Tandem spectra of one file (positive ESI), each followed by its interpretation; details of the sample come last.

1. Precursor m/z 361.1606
361.1609; 1000 [C15H25N2O8+ (precursor)] / 80.9481; 162 / 317.1348; 159 [C13H21N2O7+ (loss of C2H4O)] / 269.1136; 76 [C12H17N2O5+ (loss of C3H8O3)] / 82.9451; 46 / 244.1059; 43 [C10H16N2O5+•] / 302.1478; 42 [C13H22N2O6+•] / 328.1268; 37 [C14H20N2O7+•] / 296.1009; 33 [C13H16N2O6+•] / 223.1076; 30 [C11H15N2O3+ (loss of C4H10O5)] / 346.1375; 30 [C14H22N2O8+•] / 241.1184; 30 [C11H17N2O4+ (loss of C4H8O4)] / 258.1215; 27 [C11H18N2O5+•] / 245.1136; 22 [C10H17N2O5+ (loss of C5H8O3)] / 184.0846; 22 [C8H12N2O3+•] / 185.0918; 18 [C8H13N2O3+ (loss of C7H12O5)] / 268.1058; 18 [C12H16N2O5+•] / 199.1073; 17 [C9H15N2O3+ (loss of C6H10O5)] / 213.0868; 16 [C9H13N2O4+ (loss of C6H12O4)] / 257.1135; 15 [C11H17N2O5+ (loss of C4H8O3)] / 255.0985; 15 [C11H15N2O5+ (loss of C4H10O3)] / 297.1082; 14 [C13H17N2O6+ (loss of C2H8O2)]
Result: Ion C15H25N2O8+, likely [M+H]+ of C15H24N2O8; structure open. Likely class: Carboxylic acids and derivatives. Elutes at 0.7 min.
Possible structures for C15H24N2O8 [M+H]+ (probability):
- COC1=C(NC(C(=O)O)C(C)O)CC(O)(CO)CC1=NC=C(O)CO (in silico), p=0.06
- COC1=C(NCC(C)=O)CC(O)(CO)C(O)C1=NC(C(=O)O)C(C)O, p=0.04
- none of these, p=0.90

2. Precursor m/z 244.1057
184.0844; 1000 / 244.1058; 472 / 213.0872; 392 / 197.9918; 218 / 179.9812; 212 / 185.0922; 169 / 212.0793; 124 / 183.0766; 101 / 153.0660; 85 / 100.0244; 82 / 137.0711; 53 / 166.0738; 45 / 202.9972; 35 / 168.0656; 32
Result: Neutral losses: CH4O to 212.0793, C2H4O2 to 184.0844. By mass alone: 153.0660 C7H9N2O2+, 137.0711 C7H9N2O+. Elutes at 0.7 min.

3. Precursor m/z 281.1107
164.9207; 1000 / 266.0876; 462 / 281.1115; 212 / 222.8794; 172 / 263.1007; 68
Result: Composition C11H18N2NaO5+; not identified further. This ion alone may not settle the call. Some main peaks are unassigned, so the spectrum may be mixed. Elutes at 0.7 min.

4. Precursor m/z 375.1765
375.1772; 1000 [C16H27N2O8+ (precursor)] / 331.1505; 110 [C14H23N2O7+ (loss of C2H4O)] / 259.1292; 106 [C11H19N2O5+ (loss of C5H8O3)] / 316.1272; 76 [C13H20N2O7+•] / 360.1539; 73 [C15H24N2O8+•] / 329.1360; 47 / 257.1134; 46 [C11H17N2O5+ (loss of C5H10O3)] / 244.1052; 42 [C10H16N2O5+•] / 256.1057; 39 [C11H16N2O5+•] / 310.1169; 33 [C14H18N2O6+•] / 285.1098; 27 / 311.1245; 27 [C14H19N2O6+ (loss of C2H8O2)] / 283.1290; 23 [C13H19N2O5+ (loss of C3H8O3)] / 342.1426; 23 [C15H22N2O7+•] / 315.1186; 20 [C13H19N2O7+ (loss of C3H8O)] / 301.1393; 20 [C13H21N2O6+ (loss of C3H6O2)] / 184.0860; 19 / 300.1320; 17 [C13H20N2O6+•] / 86.0966; 16 [C5H12N+] / 84.0446; 16 [C4H6NO+] / 213.0883; 15 / 209.0921; 14 [C10H13N2O3+ (loss of C6H14O5)]
Result: Ion C16H27N2O8+, likely [M+H]+ of C16H26N2O8; structure open. Elutes at 1.2 min.

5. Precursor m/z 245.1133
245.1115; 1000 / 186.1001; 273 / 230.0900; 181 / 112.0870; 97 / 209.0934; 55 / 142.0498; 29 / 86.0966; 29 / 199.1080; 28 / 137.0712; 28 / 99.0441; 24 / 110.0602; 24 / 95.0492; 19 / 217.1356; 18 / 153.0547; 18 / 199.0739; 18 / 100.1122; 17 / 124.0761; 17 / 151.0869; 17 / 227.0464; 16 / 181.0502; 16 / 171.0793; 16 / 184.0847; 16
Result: Neutral losses: 2 H2O to 209.0934, CH2O2 to 199.1080. By mass alone: 153.0547 C8H9O3+, 151.0869 C8H11N2O+, 142.0498 C6H8NO3+, 137.0712 C7H9N2O+, 124.0761 C7H10NO+, 112.0870 C5H10N3+, 110.0602 C6H8NO+, 100.1122 C6H14N+, 99.0441 C5H7O2+, 95.0492 C6H7O+, 86.0966 C5H12N+. Elutes at 2.1 min.

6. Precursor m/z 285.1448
285.1449; 1000 [C13H21N2O5+ (precursor)] / 209.0924; 126 [C10H13N2O3+ (loss of C3H8O2)] / 226.1314; 125 [C11H18N2O3+•] / 270.1215; 82 [C12H18N2O5+•] / 150.0790; 55 [C8H10N2O+•] / 163.0867; 50 [C9H11N2O+ (loss of C4H10O4)] / 267.1347; 23 [C13H19N2O4+ (loss of H2O)] / 197.0927; 19 [C9H13N2O3+ (loss of C4H8O2)] / 194.0685; 18 [C9H10N2O3+•] / 149.0710; 17 [C8H9N2O+ (loss of C5H12O4)] / 221.0796; 16 / 239.1397; 14 [C12H19N2O3+ (loss of CH2O2)] / 154.0862; 14 [C8H12NO2+ (loss of C5H9NO3)] / 267.0984; 12 / 124.0757; 12 [C7H10NO+ (loss of C6H11NO4)] / 223.1095; 11 / 224.1159; 9 / 268.1157; 9 / 210.0985; 9 / 153.0657; 8 [C7H9N2O2+ (loss of C6H12O3)] / 203.0700; 8 [C12H11O3+ (loss of CH10N2O2)] / 175.0750; 8 [C11H11O2+ (loss of C2H10N2O3)]
Result: Tentatively Palythene, CC=CNC1=C(OC)C(=NCC(=O)O)CC(O)(CO)C1 or a related isomer (C13H20N2O5, [M+H]+). Likely class: Carboxylic acids and derivatives. Elutes at 2.2 min.
Possible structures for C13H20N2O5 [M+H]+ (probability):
- Palythene, CC=CNC1=C(OC)C(=NCC(=O)O)CC(O)(CO)C1, p=0.28
- none of these, p=0.72

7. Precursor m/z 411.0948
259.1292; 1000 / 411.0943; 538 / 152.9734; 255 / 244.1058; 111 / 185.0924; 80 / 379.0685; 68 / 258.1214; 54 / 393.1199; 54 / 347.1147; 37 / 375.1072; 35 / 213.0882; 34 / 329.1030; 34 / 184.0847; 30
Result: Formula candidates: C17H20N2O8P+, score 0.20. Elutes at 3.2 min.

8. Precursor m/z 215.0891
215.0900; 1000 [C8H16NaO5+ (precursor)] / 169.0767; 117 / 151.0756; 88 / 109.0649; 70 [C7H9O+ (loss of CH7NaO4)] / 137.0599; 69 [C8H9O2+ (loss of H7NaO3)] / 155.0705; 67 [C8H11O3+ (loss of H5NaO2)] / 154.0865; 54 / 123.0804; 54 [C8H11O+ (loss of H5NaO4)] / 197.0817; 54 / 169.0872; 51 / 95.0856; 50 [C7H11+ (loss of CH5NaO5)] / 179.0706; 46 / 95.0492; 42 [C6H7O+ (loss of C2H9NaO4)] / 81.0701; 37 [C6H9+ (loss of C2H7NaO5)] / 179.1064; 35 / 109.1012; 34 / 107.0855; 32 [C8H11+ (loss of H5NaO5)] / 105.0699; 31 [C8H9+ (loss of H7NaO5)] / 151.1119; 28 / 93.0700; 26 [C7H9+ (loss of CH7NaO5)] / 133.1012; 25 / 137.0960; 24
Result: Ion C8H16NaO5+, likely [M+Na]+ of C8H16O5; structure open. This ion alone may not settle the call. Elutes at 3.4 min.

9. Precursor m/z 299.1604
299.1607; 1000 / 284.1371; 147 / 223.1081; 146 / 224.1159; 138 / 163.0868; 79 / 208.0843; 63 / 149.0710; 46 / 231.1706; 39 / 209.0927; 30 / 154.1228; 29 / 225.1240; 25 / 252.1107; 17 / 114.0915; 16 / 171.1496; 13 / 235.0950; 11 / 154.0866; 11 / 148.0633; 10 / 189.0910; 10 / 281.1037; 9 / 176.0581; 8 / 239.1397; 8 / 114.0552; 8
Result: Formula candidates: C14H23N2O5+, score 0.65. The first would be C14H22N2O5 as [M+H]+. Under C14H23N2O5+: main product ions: 239.1397 C12H19N2O3+, 225.1240 C11H17N2O3+, 223.1081 C11H15N2O3+, 209.0927 C10H13N2O3+, 189.0910 C12H13O2+, 171.1496 C9H19N2O+, 163.0868 C9H11N2O+, 154.1228 C9H16NO+, 154.0866 C8H12NO2+, 149.0710 C8H9N2O+, 114.0915 C6H12NO+, 114.0552 C5H8NO2+. Elutes at 3.6 min.

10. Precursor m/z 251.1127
117.0548; 1000 [C5H9O3+ (loss of C5H10O4)] / 180.1021; 108 / 120.0809; 93 / 234.1127; 61 / 101.0598; 54 [C5H9O2+ (loss of C5H10O5)] / 233.0923; 43 / 206.1177; 36 / 127.0754; 33 / 205.1210; 30
Result: Tentative composition C10H19O7+. Elutes at 4.0 min.

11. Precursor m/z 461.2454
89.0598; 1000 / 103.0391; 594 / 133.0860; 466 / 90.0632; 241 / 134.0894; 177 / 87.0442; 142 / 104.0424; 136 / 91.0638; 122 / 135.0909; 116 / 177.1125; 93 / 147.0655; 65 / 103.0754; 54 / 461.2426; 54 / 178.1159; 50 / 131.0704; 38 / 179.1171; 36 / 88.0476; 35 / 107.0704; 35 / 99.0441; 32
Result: By mass alone: 147.0655 C6H11O4+, 133.0860 C6H13O3+, 103.0754 C5H11O2+, 103.0391 C4H7O3+, 89.0598 C4H9O2+, 87.0442 C4H7O2+. Commonly read as 133.0860 (polyethylene glycol unit), 89.0598 (polyethylene glycol unit), though other structures fit. Elutes at 4.1 min.

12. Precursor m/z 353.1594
335.1153; 1000 / 335.1561; 845 / 289.1082; 843 [C16H17O5+ (loss of C2H8O2)] / 307.1195; 684 / 321.1454; 638 / 317.1408; 637 / 289.1442; 579 [C17H21O4+ (loss of CH2O2 + H2O)] / 317.1030; 565 / 271.1332; 557 [C17H19O3+ (loss of CH6O4)] / 215.1063; 554 [C14H15O2+ (loss of C4H10O5)] / 243.1016; 547 [C15H15O3+ (loss of C3H10O4)] / 201.0911; 517 [C13H13O2+ (loss of C5H12O5)] / 173.0963; 492 [C12H13O+ (loss of C6H12O6)] / 271.0971; 482 [C16H15O4+ (loss of C2H10O3)] / 261.1132; 478 [C15H17O4+ (loss of C3H8O3)] / 229.1218; 476 [C15H17O2+ (loss of C3H8O5)] / 187.1117; 436 [C13H15O+ (loss of C5H10O6)] / 229.0860; 431 / 245.1170; 430 [C15H17O3+ (loss of C3H8O4)] / 157.1014; 428 [C12H13+ (loss of C6H12O7)] / 243.1382; 423 [C16H19O2+ (loss of C2H6O5)] / 247.0953; 412
Result: Ion C18H25O7+, likely [M+H]+ of C18H24O7; structure open. Elutes at 4.1 min.

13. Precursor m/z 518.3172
103.0391; 1000 [C4H7O3+] / 89.0598; 807 [C4H9O2+] / 133.0860; 799 [C6H13O3+] / 87.0442; 352 [C4H7O2+] / 177.1122; 239 [C8H17O4+] / 473.2587; 213 [C20H41O12+ (loss of C2H7N)] / 147.0656; 188 [C6H11O4+] / 86.0965; 157 / 131.0702; 155 [C6H11O3+] / 95.0493; 131 [C6H7O+] / 109.0650; 126 [C7H9O+] / 235.1179; 103 [C10H19O6+] / 99.0441; 98 [C5H7O2+] / 147.0806; 96 [C10H11O+] / 465.1376; 83 / 111.0442; 83 [C6H7O2+] / 135.0810; 82 [C9H11O+] / 117.0548; 81 [C5H9O3+] / 175.0969; 80 [C8H15O4+] / 207.1220; 77 [C9H19O5+] / 483.1454; 74 / 125.0601; 74 [C7H9O2+]
Result: Ion C22H48NO12+, likely [M+NH4]+ of C22H44O12; structure open. Likely class: Carboxylic acids and derivatives. Elutes at 4.2 min.
Possible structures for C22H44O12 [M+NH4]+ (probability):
- CCOC(=O)COCCOCCOCCOCCOCCOCCOCCOCCOCCO (in silico), p=0.20
- COC(=O)CCOCCOCCOCCOCCOCCOCCOCCOCCOCCO, p=0.03
- none of these, p=0.77

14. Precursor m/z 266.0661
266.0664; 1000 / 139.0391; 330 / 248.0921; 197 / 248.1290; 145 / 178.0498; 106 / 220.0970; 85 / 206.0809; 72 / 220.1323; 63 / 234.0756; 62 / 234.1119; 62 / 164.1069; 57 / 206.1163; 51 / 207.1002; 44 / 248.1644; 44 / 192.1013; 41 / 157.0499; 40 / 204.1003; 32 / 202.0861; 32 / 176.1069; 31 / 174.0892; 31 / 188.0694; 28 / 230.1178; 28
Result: By mass alone: 157.0499 C7H9O4+, 139.0391 C7H7O3+. Elutes at 4.4 min.

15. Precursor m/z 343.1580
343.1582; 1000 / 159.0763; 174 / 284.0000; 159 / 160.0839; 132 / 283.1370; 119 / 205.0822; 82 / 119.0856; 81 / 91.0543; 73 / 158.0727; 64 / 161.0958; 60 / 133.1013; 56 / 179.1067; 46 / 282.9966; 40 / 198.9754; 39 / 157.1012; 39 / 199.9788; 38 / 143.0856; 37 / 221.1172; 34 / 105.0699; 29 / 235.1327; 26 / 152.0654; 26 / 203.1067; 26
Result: Neutral losses: C2H4O2 to 283.1370. By mass alone: 161.0958 C11H13O+, 159.0763 C6H11N2O3+, 157.1012 C12H13+, 143.0856 C11H11+, 133.1013 C10H13+, 119.0856 C9H11+, 105.0699 C8H9+, 91.0543 C7H7+. Commonly read as 91.0543 (benzyl or tropylium), though other structures fit. Elutes at 4.5 min.

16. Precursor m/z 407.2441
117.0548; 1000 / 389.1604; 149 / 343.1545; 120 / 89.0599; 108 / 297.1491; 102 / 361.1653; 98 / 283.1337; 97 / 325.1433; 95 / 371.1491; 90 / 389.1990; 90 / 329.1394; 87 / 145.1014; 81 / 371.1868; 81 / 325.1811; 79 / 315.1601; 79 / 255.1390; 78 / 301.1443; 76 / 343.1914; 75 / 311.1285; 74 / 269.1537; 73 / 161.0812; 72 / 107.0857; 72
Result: By mass alone: 161.0812 C7H13O4+, 145.1014 C11H13+, 117.0548 C5H9O3+, 107.0857 C8H11+, 89.0599 C4H9O2+. Elutes at 6.3 min.

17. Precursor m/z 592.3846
592.3860; 1000 [C33H54NO8+ (precursor)] / 140.1071; 794 [C8H14NO+] / 574.3762; 104 / 122.0964; 65 [C8H12N+] / 532.3648; 57 [C31H50NO6+ (loss of C2H4O2)]
Result: Tentative composition C33H54NO8+. This scan alone may not settle the call. Elutes at 7.1 min.

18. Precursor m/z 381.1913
143.1068; 1000 [C8H15O2+] / 381.1914; 725 [C20H29O7+ (precursor)] / 363.1836; 454 / 285.1492; 381 [C18H21O3+ (loss of C2H8O4)] / 119.0857; 364 [C9H11+] / 257.1541; 360 [C17H21O2+ (loss of C3H8O5)] / 345.1700; 356 [C20H25O5+ (loss of 2 H2O)] / 243.1382; 350 [C16H19O2+ (loss of C4H10O5)] / 317.1754; 337 [C19H25O4+ (loss of CH2O2 + H2O)] / 303.1595; 332 [C18H23O4+ (loss of C2H6O3)] / 145.1013; 328 [C11H13+] / 299.1649; 320 [C19H23O3+ (loss of CH6O4)] / 187.1123; 302 [C13H15O+ (loss of C7H14O6)] / 173.0964; 298 [C12H13O+] / 157.1013; 296 [C12H13+] / 95.0857; 294 [C7H11+] / 107.0856; 283 [C8H11+] / 133.1014; 279 [C10H13+] / 335.1861; 279 [C19H27O5+ (loss of CH2O2)] / 159.1171; 276 [C12H15+] / 109.0650; 274 [C7H9O+] / 93.0699; 263 [C7H9+]
Result: Ion C20H29O7+, likely [M+H]+ of C20H28O7; structure open. Elutes at 7.5 min.

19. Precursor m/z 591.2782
591.2783; 1000 [C29H44NaO11+ (precursor)] / 531.2579; 207 [C27H40NaO9+ (loss of C2H4O2)] / 277.1051; 103 [C13H18NaO5+] / 209.0787; 93 [C9H14NaO4+] / 345.1680; 67 [C18H26NaO5+] / 277.1412; 57 [C14H22NaO4+] / 573.3965; 43 / 109.0653; 42 [C7H9O+] / 107.0856; 36 [C8H11+] / 104.1073; 30 / 131.0856; 29 [C10H11+] / 133.1013; 29 [C10H13+] / 81.0701; 29 [C6H9+] / 119.0857; 28 [C9H11+] / 93.0700; 27 [C7H9+] / 159.1166; 26 [C12H15+] / 121.1015; 25 [C9H13+] / 95.0492; 25 [C6H7O+] / 184.0737; 25 [C9H12O4+•] / 513.2441; 24 / 187.1118; 24 [C13H15O+] / 111.0442; 23 [C6H7O2+]
Result: Tentative composition C29H44NaO11+. Elutes at 7.7 min.

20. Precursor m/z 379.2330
229.1436; 1000 [C12H21O4+ (loss of C6H14O4)] / 125.0962; 114 [C8H13O+] / 361.1644; 93 / 97.1013; 86 [C7H13+] / 107.0856; 84 [C8H11+] / 361.2025; 75 / 315.1593; 69 / 333.1699; 68 / 301.1435; 68 / 135.0805; 65 [C9H11O+] / 255.1390; 62 / 93.0700; 62 [C7H9+] / 133.1014; 60 [C10H13+] / 109.0650; 60 [C7H9O+] / 273.1488; 59 / 145.1014; 56 [C11H13+] / 159.1171; 55 [C12H15+] / 343.1907; 54 / 95.0855; 53 [C7H11+] / 199.1119; 53 [C14H15O+ (loss of C4H20O7)] / 347.1481; 53 / 241.1231; 52
Result: Tentatively O=C(O)CCCCCCCCC(=O)OCCOCCOCCOCCO or a related isomer (C18H34O8, [M+H]+). Elutes at 7.7 min.
Possible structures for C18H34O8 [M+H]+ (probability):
- O=C(O)CCCCCCCCC(=O)OCCOCCOCCOCCO, p=0.29
- none of these, p=0.71

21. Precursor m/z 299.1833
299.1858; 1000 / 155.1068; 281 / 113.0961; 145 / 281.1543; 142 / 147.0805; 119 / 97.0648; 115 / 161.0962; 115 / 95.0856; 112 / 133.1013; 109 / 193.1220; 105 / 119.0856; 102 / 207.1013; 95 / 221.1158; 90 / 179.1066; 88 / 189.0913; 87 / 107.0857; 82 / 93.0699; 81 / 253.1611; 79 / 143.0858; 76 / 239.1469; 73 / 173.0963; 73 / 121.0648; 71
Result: By mass alone: 143.0858 C11H11+, 133.1013 C10H13+, 121.0648 C8H9O+, 119.0856 C9H11+, 113.0961 C7H13O+, 107.0857 C8H11+, 97.0648 C6H9O+, 95.0856 C7H11+, 93.0699 C7H9+. Elutes at 8.0 min.

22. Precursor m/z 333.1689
333.1687; 1000 [C19H25O5+ (precursor)] / 315.1968; 147 / 315.1596; 102 [C19H23O4+ (loss of H2O)] / 85.0649; 93 [C5H9O+] / 249.1684; 90 / 287.1653; 69 [C18H23O3+ (loss of CH2O2)] / 297.1859; 65 / 145.1013; 61 [C11H13+ (loss of C8H12O5)] / 159.1171; 60 [C12H15+ (loss of C7H10O5)] / 213.1275; 60 [C15H17O+ (loss of C4H8O4)] / 171.1169; 59 [C13H15+ (loss of C6H10O5)] / 255.1381; 58 [C17H19O2+ (loss of C2H6O3)] / 287.2015; 58 / 273.1497; 57 [C17H21O3+ (loss of C2H4O2)] / 119.0857; 57 [C9H11+] / 107.0856; 55 [C8H11+] / 273.1855; 55 / 157.1013; 55 [C12H13+ (loss of C7H12O5)] / 95.0855; 54 [C7H11+] / 301.1447; 52 / 133.1014; 51 [C10H13+] / 105.0701; 51 [C8H9+]
Result: Composition C19H25O5+; not identified further. Elutes at 8.5 min.

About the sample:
Source given for the study: environmental samples
MS platform: Q Exactive
Material: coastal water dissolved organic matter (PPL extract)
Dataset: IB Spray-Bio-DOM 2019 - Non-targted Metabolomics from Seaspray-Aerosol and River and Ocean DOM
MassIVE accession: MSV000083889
